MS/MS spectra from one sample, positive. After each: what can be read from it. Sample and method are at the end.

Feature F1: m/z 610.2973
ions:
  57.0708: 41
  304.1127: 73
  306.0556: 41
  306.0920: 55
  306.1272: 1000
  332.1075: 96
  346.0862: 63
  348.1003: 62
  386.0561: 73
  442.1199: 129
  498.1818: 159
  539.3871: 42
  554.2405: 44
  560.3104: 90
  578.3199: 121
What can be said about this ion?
Formula candidates: C41H40NO4+ 0.61. If right, neutral C41H39NO4, [M+H]+. If C41H40NO4+: fragments: 332.1075 C24H14NO+, 306.1272 C23H16N+, 306.0920 C22H12NO+, 304.1127 C23H14N+, 57.0708 C4H9+. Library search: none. Eluted at 71.8 min.

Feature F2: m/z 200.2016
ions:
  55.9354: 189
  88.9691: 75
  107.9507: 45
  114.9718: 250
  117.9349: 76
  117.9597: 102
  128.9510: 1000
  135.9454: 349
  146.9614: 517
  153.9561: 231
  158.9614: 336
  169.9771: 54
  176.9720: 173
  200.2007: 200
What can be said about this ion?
Tentative composition C12H26NO+. Some main peaks are unassigned, so the spectrum may be mixed. Eluted at 71.5 min.

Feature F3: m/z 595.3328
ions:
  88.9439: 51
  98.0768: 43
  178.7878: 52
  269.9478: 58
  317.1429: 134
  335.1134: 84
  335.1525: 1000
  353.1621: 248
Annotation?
Formula candidates: C33H47N4O4S+ 0.09. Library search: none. Eluted at 71.7 min.

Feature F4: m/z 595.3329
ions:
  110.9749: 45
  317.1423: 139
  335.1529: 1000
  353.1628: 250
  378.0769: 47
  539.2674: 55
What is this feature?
Formula candidates: C32H51O8S+ 0.12. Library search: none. Eluted at 71.7 min.

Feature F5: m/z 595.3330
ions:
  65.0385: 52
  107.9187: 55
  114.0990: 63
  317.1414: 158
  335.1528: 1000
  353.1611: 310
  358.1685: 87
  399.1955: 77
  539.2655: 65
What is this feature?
Fragments with one fitting formula: 65.0385 C5H5+. Formula candidates: C33H47N4O4S+ 0.09. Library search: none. Eluted at 71.9 min.

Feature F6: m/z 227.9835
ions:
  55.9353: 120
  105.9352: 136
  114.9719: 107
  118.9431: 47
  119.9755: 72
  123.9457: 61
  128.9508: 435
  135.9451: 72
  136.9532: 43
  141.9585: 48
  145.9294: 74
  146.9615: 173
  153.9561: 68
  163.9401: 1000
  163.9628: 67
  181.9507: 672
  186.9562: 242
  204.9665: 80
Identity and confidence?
Likely inorganic or metal-containing ion. Eluted at 72.2 min.

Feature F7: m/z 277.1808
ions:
  57.0708: 250  # C4H9+
  137.0603: 90  # C8H9O2+
  165.0545: 319  # C9H9O3+
  193.1227: 155  # C12H17O2+
  221.1172: 1000  # C13H17O3+
Annotation?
C17H25O3+; most likely C17H24O3 as [M+H]+. No structure assigned. Eluted at 72.5 min.

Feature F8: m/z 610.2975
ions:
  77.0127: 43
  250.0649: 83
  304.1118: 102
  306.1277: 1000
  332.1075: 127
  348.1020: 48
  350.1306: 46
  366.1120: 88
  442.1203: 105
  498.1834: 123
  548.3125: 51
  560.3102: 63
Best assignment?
Formula candidates: C41H40NO4+ 0.57. If right, neutral C41H39NO4, [M+H]+. If C41H40NO4+: main product ions: 366.1120 C24H16NO3+, 348.1020 C24H14NO2+, 332.1075 C24H14NO+, 306.1277 C23H16N+, 304.1118 C23H14N+. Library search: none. Eluted at 71.9 min.

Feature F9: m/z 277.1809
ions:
  57.0708: 256  # C4H9+
  91.8768: 70
  137.0598: 92  # C8H9O2+
  161.0962: 49  # C11H13O+
  165.0547: 368  # C9H9O3+
  175.1116: 51  # C12H15O+
  193.1221: 152  # C12H17O2+
  221.1171: 1000  # C13H17O3+
  277.1846: 176
Identity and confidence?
C17H25O3+; most likely C17H24O3 as [M+H]+. No structure assigned. Eluted at 72.4 min.

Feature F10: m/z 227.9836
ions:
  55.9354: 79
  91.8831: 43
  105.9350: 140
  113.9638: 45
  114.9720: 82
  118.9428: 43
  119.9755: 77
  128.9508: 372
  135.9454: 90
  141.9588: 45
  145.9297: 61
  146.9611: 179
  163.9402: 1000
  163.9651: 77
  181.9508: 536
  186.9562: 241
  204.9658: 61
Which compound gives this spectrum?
Likely inorganic or metal-containing ion. Eluted at 72.2 min.

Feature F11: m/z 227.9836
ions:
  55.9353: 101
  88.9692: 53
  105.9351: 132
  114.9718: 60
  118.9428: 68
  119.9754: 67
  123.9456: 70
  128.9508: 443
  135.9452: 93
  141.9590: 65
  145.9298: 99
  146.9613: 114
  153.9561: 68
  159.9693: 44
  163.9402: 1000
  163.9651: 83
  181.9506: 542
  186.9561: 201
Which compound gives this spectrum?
Likely inorganic or metal-containing ion. Eluted at 72.2 min.

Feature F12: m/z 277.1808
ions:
  57.0708: 222  # C4H9+
  137.0596: 83  # C8H9O2+
  165.0548: 322  # C9H9O3+
  175.1110: 42  # C12H15O+
  192.2128: 43
  193.1223: 125  # C12H17O2+
  221.1172: 1000  # C13H17O3+
  277.1835: 241
Identity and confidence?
C17H25O3+; most likely C17H24O3 as [M+H]+. No structure assigned. Eluted at 72.4 min.

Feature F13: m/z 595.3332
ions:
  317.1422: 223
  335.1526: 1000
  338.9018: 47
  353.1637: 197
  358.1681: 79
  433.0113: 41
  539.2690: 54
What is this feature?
Formula candidates: C33H47N4O4S+ 0.09. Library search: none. Eluted at 71.8 min.

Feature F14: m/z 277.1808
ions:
  57.0709: 214  # C4H9+
  85.0765: 42
  137.0598: 113  # C8H9O2+
  165.0545: 292  # C9H9O3+
  175.1116: 56  # C12H15O+
  193.1218: 141  # C12H17O2+
  221.1172: 1000  # C13H17O3+
Identity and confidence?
C17H25O3+; most likely C17H24O3 as [M+H]+. No structure assigned. Eluted at 72.5 min.

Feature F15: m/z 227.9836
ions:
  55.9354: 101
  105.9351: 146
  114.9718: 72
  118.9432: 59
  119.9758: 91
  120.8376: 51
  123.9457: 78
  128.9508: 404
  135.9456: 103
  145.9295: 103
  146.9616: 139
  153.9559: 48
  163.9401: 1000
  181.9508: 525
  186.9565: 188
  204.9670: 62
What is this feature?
Likely inorganic or metal-containing ion. Eluted at 72.1 min.

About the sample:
Organism: Streptomyces coelicolor
MS platform: Diones UltiMate 3000
Study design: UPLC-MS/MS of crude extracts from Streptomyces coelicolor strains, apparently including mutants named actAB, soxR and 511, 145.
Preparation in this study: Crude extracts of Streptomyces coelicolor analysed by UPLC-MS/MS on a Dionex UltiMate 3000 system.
Study: Streptomyces data August 2019
Accession: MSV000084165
